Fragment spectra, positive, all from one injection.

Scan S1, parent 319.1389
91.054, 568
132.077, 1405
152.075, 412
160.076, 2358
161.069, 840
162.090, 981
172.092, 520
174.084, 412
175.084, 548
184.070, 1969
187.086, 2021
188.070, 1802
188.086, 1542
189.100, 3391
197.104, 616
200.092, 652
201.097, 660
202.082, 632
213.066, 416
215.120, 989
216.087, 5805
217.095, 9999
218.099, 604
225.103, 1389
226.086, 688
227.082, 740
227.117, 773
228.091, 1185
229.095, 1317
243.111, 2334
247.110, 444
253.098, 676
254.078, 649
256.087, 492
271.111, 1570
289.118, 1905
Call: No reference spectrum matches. Ranked ion formulas (unconfirmed): C15H19N4O4+ (84% of fragment height). By mass alone: 91.054 C7H7+. Retention time: 2.9 min.

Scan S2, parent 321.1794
105.068, 366
106.066, 325
108.080, 8153 [C7H10N+]
109.084, 400
122.098, 339
126.090, 2058 [C7H12NO+]
132.079, 507 [C9H10N+]
134.094, 376
136.075, 8505 [C8H10NO+]
137.077, 759
144.081, 308
146.061, 473
150.090, 9999 [C9H12NO+]
151.092, 1289
166.086, 400
168.101, 4238 [C9H14NO2+]
169.102, 436
178.086, 3396 [C10H12NO2+]
179.087, 729
194.079, 436 [C10H12NO3+]
196.095, 2489 [C10H14NO3+]
233.163, 751 [C14H21N2O+ (C3H4O3 lost)]
241.089, 407
261.158, 1016 [C15H21N2O2+ (C2H4O2 lost)]
Call: Ion C17H25N2O4+, likely [M+H]+ of C17H24N2O4; structure open. Estimated probability 0.87. Retention time: 3.9 min.

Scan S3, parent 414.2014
239.113, 605
240.127, 561
271.144, 2198 [C16H19N2O2+]
282.111, 382
284.117, 670 [C19H14N3+]
299.139, 9999 [C17H19N2O3+]
300.139, 1689 [C21H18NO+]
Call: Ion C22H28N3O5+, likely [M+H]+ of C22H27N3O5; structure open. Estimated probability 0.80. Retention time: 4.0 min.
Possible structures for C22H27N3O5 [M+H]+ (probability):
- O=C(O)C1CCCN1C(=O)CCCCCN1C(=O)C2Cc3ccccc3CN2C1=O (0.16)
- something else (0.84)

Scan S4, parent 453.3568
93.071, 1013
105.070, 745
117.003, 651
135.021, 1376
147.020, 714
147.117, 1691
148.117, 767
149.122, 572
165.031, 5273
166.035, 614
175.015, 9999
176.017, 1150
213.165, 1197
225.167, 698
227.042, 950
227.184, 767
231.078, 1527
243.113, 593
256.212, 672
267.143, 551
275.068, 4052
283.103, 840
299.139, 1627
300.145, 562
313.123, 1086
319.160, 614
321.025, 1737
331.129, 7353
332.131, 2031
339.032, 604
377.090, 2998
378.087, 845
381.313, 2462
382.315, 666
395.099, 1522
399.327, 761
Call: Best ion formula, uncertain: C27H49O5+. Some main peaks are unassigned, so the spectrum may be mixed. Retention time: 5.0 min.

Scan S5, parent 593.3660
97.064, 2004 [C6H9O+]
109.100, 1134 [C8H13+]
121.096, 1149
135.115, 904
141.018, 4079 [C6H5O4+]
147.115, 915 [C11H15+]
149.134, 855
157.103, 799
159.028, 1877 [C6H7O5+]
159.113, 859
161.133, 844 [C12H17+]
163.110, 662 [C11H15O+]
177.125, 1082 [C12H17O+]
179.140, 777
187.150, 732
243.207, 762
253.202, 803
261.215, 2413
269.191, 710 [C19H25O+]
271.207, 740 [C19H27O+]
279.227, 1146
297.120, 662
297.214, 680
299.138, 1959
313.157, 1138 [C23H21O+]
379.298, 1227 [C27H39O+]
381.316, 3139 [C27H41O+]
382.314, 848
397.310, 9999 [C27H41O2+]
398.311, 2671
399.323, 3178 [C27H43O2+]
400.333, 1606
415.319, 4733 [C27H43O3+]
416.317, 1625
417.337, 3454 [C27H45O3+]
418.338, 736
Call: Best ion formula, uncertain: C33H53O9+. Class: Steroids and steroid derivatives. Estimated probability 0.82. Retention time: 5.7 min.

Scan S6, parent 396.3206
90.035, 381
90.055, 1797 [C3H8NO2+]
111.082, 325
114.070, 549
115.054, 303
125.001, 363
132.076, 9999 [C4H10N3O2+]
133.078, 1020
184.058, 568
184.080, 336
264.273, 422
317.187, 325
319.195, 964
331.224, 553
337.204, 3252
338.210, 381
355.214, 601
396.319, 662 [precursor]
Call: Ion C22H42N3O3+, likely [M+H]+ of C22H41N3O3; structure open. Class: Carboxylic acids and derivatives. A better scan would help confirm this. Estimated probability 0.91. Retention time: 6.9 min.

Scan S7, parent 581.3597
98.983, 615 [H4O4P+]
133.069, 636
145.084, 636
184.071, 1389
284.107, 560
297.119, 1265
298.131, 670
299.103, 892
299.137, 6576 [C15H24O4P+]
300.138, 1700
301.119, 1783
337.203, 1140
357.229, 615
451.287, 1257
452.308, 657
581.361, 9999 [precursor]
Call: Best ion formula, uncertain: C32H54O7P+. This ion alone may not settle the call. Estimated probability 0.70. Retention time: 7.1 min.

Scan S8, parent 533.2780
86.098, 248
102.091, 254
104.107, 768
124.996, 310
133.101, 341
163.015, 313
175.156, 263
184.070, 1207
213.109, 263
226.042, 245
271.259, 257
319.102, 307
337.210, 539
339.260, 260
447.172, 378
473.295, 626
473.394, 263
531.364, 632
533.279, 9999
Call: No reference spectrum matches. Formula: undetermined. By mass alone: 133.101 C10H13+, 104.107 C5H14NO+. Retention time: 7.6 min.

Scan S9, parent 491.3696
184.068, 321
184.946, 508
189.164, 346 [C14H21+]
191.102, 650
201.172, 325
209.112, 754
211.130, 2416 [C12H19O3+]
239.161, 321 [C14H23O3+]
264.267, 352
303.229, 366 [C20H31O2+]
307.106, 276
316.267, 290
321.239, 415 [C20H33O3+]
363.170, 553
415.355, 321 [C28H47O2+ (C2H4O3 lost)]
433.366, 290 [C28H49O3+ (C2H2O2 lost)]
489.355, 290
491.371, 9999 [precursor]
Call: Best ion formula, uncertain: C30H51O5+. A better scan would help confirm this. Estimated probability 0.68. Retention time: 8.4 min.

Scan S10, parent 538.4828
85.029, 3010 [C4H5O2+]
86.030, 279
95.085, 330 [C7H11+]
104.107, 507 [C5H14NO+]
109.087, 311
121.103, 370
123.116, 496 [C9H15+]
135.120, 315
144.103, 630
181.160, 435
184.080, 344
189.163, 330 [C14H21+]
195.158, 301
220.212, 286
237.223, 373
241.139, 330
254.079, 279
255.165, 279
269.170, 362
281.285, 521
282.277, 1793 [C18H36NO+]
283.180, 315
283.269, 366
284.187, 304
297.207, 485 [C17H29O4+]
299.262, 388
307.111, 413
325.236, 489 [C19H33O4+]
339.252, 413 [C20H35O4+]
359.361, 337
363.176, 380
367.286, 438
480.411, 398
538.481, 9999 [precursor]
Call: Best ion formula, uncertain: C33H64NO4+. Estimated probability 0.76. Retention time: 8.9 min.

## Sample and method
Organism: Homo sapiens
MS platform: maXis
Material: plasma
Dataset: S aureus infection biomarkers
Accession: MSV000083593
